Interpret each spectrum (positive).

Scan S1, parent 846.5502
846.549: 56 "C44H81NO12P+ (precursor)"
184.073: 999
125.000: 115 "C2H6O4P+"
86.097: 191 "C5H12N+"
60.082: 39
Annotation: Tentatively the lipid PC 36:4;O4 (C44H80NO12P, [M+H]+). RT 2.4 min.

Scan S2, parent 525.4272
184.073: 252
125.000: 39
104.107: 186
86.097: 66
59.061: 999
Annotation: Fragments with one fitting formula: 104.107 C5H14NO+, 86.097 C5H12N+, 59.061 C2H7N2+. Often a marker: 104.107 (choline); isomers are possible. RT 2.9 min.

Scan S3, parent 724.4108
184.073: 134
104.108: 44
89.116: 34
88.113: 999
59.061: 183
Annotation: Fragments with one fitting formula: 88.113 C5H14N+, 59.061 C2H7N2+. RT 3.3 min.

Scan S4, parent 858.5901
675.519: 40
185.077: 42
184.073: 999
125.000: 109 "C2H6O4P+"
86.097: 225 "C5H12N+"
60.082: 35
Annotation: Likely formula C46H84NO11P ([M+H]+, ion C46H85NO11P+). Likely class: Glycerophospholipids. RT 3.4 min.
Candidates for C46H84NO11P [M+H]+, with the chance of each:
0.05 CCC=CCC(C=CC1C2CC(OO2)C1CC=CCCCC(=O)OC(COCCCCCCCCCCCCCCCCCC)COP(=O)([O-])OCC[N+](C)(C)C)OO
0.04 CCCCCCCCCCCCCCCCCC(=O)OCC(COP(=O)([O-])OCC[N+](C)(C)C)OC(=O)CCCC=CCC1C(O)CC(=O)C1C=CC(O)CCCCC
0.91 not listed

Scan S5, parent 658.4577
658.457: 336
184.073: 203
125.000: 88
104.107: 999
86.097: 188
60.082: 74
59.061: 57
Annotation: Fragments with one fitting formula: 104.107 C5H14NO+, 86.097 C5H12N+, 60.082 C3H10N+, 59.061 C2H7N2+. Often a marker: 104.107 (choline); isomers are possible. RT 3.5 min.

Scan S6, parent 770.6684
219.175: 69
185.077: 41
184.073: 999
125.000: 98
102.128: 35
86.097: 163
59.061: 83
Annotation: Fragments with one fitting formula: 86.097 C5H12N+, 59.061 C2H7N2+. RT 3.6 min.

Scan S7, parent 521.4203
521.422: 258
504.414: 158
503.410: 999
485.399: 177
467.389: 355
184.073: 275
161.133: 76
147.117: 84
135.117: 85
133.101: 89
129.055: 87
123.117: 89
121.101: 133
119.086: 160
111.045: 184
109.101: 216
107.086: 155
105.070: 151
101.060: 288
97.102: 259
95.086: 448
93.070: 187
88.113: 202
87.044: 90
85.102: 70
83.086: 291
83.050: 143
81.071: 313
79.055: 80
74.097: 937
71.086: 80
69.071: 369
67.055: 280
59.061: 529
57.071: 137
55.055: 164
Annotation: Losses from the precursor: H2O to 503.410, 2 H2O to 485.399, 3 H2O to 467.389. Fragments with one fitting formula: 161.133 C12H17+, 135.117 C10H15+, 133.101 C10H13+, 123.117 C9H15+, 121.101 C9H13+, 119.086 C9H11+, 109.101 C8H13+, 107.086 C8H11+, 105.070 C8H9+, 97.102 C7H13+, 95.086 C7H11+, 93.070 C7H9+, 88.113 C5H14N+, 87.044 C4H7O2+, 85.102 C6H13+, 83.086 C6H11+, 81.071 C6H9+, 79.055 C6H7+, 74.097 C4H12N+, 71.086 C5H11+, 69.071 C5H9+, 67.055 C5H7+, 59.061 C2H7N2+, 57.071 C4H9+, 55.055 C4H7+. Tentative formulas, best first: C28H53N6O3+ (100% of fragment height). RT 3.9 min.

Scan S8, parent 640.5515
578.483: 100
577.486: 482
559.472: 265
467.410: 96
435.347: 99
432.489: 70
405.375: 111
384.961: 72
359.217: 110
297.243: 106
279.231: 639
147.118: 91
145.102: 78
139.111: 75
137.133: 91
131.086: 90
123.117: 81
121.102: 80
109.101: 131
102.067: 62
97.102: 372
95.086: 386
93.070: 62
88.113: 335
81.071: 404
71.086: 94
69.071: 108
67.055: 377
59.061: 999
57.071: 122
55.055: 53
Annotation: Fragments with one fitting formula: 147.118 C11H15+, 145.102 C11H13+, 137.133 C10H17+, 131.086 C10H11+, 123.117 C9H15+, 121.102 C9H13+, 109.101 C8H13+, 97.102 C7H13+, 95.086 C7H11+, 93.070 C7H9+, 88.113 C5H14N+, 81.071 C6H9+, 71.086 C5H11+, 69.071 C5H9+, 67.055 C5H7+, 59.061 C2H7N2+, 57.071 C4H9+, 55.055 C4H7+. RT 4.0 min.

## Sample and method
Organism: Homo sapiens
Preparation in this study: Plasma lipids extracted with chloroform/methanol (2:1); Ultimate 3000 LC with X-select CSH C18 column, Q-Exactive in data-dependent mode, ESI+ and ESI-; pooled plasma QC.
Extract: chloroform/methanol (2:1)
Material: plasma
Title: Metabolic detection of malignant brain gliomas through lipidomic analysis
